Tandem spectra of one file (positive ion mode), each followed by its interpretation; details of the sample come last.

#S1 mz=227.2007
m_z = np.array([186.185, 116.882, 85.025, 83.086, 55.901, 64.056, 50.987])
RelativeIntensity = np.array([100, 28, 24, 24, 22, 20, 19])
Ion formula probably C14H27O2+. Eluted at 10.5 min.

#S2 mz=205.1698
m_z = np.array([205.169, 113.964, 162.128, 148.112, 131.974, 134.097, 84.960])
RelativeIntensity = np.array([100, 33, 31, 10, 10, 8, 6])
label = ["C13H21N2+ (precursor)", "", "C11H16N+ loss of C2H5N", "C10H14N+ loss of C3H7N", "", "C9H12N+ loss of C4H9N", ""]
Ion formula probably C13H21N2+. This ion alone may not settle the call. Estimated probability 0.68. Eluted at 10.0 min.

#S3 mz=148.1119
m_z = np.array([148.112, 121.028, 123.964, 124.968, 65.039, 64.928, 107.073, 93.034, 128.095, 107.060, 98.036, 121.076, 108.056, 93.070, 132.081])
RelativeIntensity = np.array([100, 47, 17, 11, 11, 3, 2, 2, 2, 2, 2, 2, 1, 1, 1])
Composition C10H14N+; not identified further. May be an in-source fragment. Eluted at 2.6 min.

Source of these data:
Acquired on: Q Exactive
Sample: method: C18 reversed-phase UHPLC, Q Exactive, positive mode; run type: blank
Dataset: SEED - Rat Cecum
Accession: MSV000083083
